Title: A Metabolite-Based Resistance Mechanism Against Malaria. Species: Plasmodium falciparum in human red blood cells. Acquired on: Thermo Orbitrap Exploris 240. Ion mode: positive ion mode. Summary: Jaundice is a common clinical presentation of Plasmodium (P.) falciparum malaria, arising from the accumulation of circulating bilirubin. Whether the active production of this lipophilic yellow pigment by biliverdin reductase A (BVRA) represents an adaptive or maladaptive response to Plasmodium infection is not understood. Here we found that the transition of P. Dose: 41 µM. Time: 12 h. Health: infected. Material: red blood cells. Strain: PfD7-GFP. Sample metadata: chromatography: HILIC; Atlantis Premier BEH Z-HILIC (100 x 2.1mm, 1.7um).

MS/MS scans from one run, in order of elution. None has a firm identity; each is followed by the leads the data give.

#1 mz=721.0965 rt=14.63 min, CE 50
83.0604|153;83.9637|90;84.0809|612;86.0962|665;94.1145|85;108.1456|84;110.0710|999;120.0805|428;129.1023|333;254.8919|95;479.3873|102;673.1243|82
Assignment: Fragments with one fitting formula: 129.1023 C6H13N2O+, 120.0805 C8H10N+, 110.0710 C5H8N3+, 86.0962 C5H12N+, 84.0809 C5H10N+. The spectrum may be mixed.

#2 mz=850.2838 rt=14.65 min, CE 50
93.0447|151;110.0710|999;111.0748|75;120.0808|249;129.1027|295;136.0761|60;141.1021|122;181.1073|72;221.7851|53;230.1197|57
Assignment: Fragments with one fitting formula: 141.1021 C7H13N2O+, 120.0808 C8H10N+, 110.0710 C5H8N3+, 93.0447 C5H5N2+. The spectrum may be mixed.

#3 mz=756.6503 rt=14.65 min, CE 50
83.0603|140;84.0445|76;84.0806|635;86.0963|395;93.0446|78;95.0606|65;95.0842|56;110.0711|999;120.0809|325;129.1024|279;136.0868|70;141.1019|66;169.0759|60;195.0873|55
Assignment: Fragments with one fitting formula: 129.1024 C6H13N2O+, 120.0809 C8H10N+, 110.0711 C5H8N3+, 86.0963 C5H12N+, 84.0806 C5H10N+. The spectrum may be mixed.

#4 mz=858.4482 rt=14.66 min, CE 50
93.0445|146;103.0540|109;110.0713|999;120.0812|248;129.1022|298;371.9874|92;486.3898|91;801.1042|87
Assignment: Fragments with one fitting formula: 129.1022 C6H13N2O+, 110.0713 C5H8N3+, 103.0540 C8H7+, 93.0445 C5H5N2+.

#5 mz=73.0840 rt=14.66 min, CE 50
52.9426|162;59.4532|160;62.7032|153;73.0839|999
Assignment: Ion formula C4H10N+; adduct and structure open. The selected precursor is its M+1 isotope peak.

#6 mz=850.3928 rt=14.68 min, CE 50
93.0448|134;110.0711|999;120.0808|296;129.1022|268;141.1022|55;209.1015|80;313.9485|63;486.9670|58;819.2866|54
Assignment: Fragments with one fitting formula: 141.1022 C7H13N2O+, 129.1022 C6H13N2O+, 120.0808 C8H10N+, 110.0711 C5H8N3+, 93.0448 C5H5N2+. The spectrum may be mixed.

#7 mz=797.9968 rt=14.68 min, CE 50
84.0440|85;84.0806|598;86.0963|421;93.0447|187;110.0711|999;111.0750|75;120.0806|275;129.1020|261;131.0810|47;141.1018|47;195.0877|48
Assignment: Fragments with one fitting formula: 129.1020 C6H13N2O+, 120.0806 C8H10N+, 110.0711 C5H8N3+, 86.0963 C5H12N+, 84.0806 C5H10N+. The spectrum may be mixed.

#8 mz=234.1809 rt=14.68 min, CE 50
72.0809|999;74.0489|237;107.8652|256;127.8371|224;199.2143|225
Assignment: Tentative composition C10H24N3O3+.

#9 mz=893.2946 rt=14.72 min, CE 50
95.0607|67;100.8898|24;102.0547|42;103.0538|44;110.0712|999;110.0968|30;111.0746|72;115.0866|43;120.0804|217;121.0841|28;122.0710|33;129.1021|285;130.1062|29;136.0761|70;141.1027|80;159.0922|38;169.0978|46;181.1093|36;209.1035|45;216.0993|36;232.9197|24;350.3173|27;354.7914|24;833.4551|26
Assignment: Fragments with one fitting formula: 129.1021 C6H13N2O+, 120.0804 C8H10N+, 110.0712 C5H8N3+, 95.0607 C5H7N2+. The spectrum may be mixed.

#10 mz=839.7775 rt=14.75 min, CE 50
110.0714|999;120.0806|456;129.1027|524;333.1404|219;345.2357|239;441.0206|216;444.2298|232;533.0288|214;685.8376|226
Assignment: Fragments with one fitting formula: 120.0806 C8H10N+, 110.0714 C5H8N3+. The spectrum may be mixed.

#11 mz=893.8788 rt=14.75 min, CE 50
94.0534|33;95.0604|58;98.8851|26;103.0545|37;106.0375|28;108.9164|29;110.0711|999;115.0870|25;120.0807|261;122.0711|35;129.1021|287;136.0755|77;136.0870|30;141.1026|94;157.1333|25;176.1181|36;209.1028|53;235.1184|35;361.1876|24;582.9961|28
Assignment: Fragments with one fitting formula: 141.1026 C7H13N2O+, 136.0755 C8H10NO+, 129.1021 C6H13N2O+, 120.0807 C8H10N+, 110.0711 C5H8N3+. The spectrum may be mixed.

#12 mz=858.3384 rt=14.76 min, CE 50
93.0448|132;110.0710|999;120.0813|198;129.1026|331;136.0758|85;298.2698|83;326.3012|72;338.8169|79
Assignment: Fragments with one fitting formula: 136.0758 C8H10NO+, 110.0710 C5H8N3+, 93.0448 C5H5N2+. The spectrum may be mixed.

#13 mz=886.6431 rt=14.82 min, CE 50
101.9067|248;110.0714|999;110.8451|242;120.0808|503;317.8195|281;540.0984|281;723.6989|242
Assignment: Fragments with one fitting formula: 120.0808 C8H10N+, 110.0714 C5H8N3+. The spectrum may be mixed.

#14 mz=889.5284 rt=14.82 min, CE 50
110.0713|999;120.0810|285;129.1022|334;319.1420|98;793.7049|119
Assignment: Ion C46H69N10O8+, likely [M+H]+ of C46H68N10O8; structure open.

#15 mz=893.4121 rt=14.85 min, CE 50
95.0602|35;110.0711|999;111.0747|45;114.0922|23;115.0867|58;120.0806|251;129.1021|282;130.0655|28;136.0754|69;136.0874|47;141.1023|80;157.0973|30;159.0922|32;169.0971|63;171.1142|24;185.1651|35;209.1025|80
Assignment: Fragments with one fitting formula: 141.1023 C7H13N2O+, 136.0754 C8H10NO+, 129.1021 C6H13N2O+, 120.0806 C8H10N+, 110.0711 C5H8N3+. The spectrum may be mixed.

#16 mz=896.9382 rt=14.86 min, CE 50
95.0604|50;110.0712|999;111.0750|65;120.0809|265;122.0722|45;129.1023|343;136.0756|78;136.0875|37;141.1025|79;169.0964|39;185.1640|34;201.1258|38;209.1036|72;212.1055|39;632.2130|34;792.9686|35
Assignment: Fragments with one fitting formula: 141.1025 C7H13N2O+, 136.0756 C8H10NO+, 129.1023 C6H13N2O+, 120.0809 C8H10N+, 110.0712 C5H8N3+.

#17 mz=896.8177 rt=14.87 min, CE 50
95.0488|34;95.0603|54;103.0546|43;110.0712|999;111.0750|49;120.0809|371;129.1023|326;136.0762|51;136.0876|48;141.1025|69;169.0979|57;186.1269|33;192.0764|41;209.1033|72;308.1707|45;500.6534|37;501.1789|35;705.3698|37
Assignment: Fragments with one fitting formula: 141.1025 C7H13N2O+, 129.1023 C6H13N2O+, 120.0809 C8H10N+, 110.0712 C5H8N3+, 95.0603 C5H7N2+. The spectrum may be mixed.

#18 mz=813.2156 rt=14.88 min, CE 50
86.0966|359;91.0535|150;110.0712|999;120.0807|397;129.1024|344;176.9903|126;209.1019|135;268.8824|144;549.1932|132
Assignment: Fragments with one fitting formula: 129.1024 C6H13N2O+, 120.0807 C8H10N+, 110.0712 C5H8N3+, 86.0966 C5H12N+. The spectrum may be mixed.

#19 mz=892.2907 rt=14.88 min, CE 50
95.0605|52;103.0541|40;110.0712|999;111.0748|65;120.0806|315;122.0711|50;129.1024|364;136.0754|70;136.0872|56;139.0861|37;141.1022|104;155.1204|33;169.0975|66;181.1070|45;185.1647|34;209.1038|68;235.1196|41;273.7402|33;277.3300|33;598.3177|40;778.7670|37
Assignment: Fragments with one fitting formula: 141.1022 C7H13N2O+, 136.0754 C8H10NO+, 129.1024 C6H13N2O+, 120.0806 C8H10N+, 110.0712 C5H8N3+. The spectrum may be mixed.
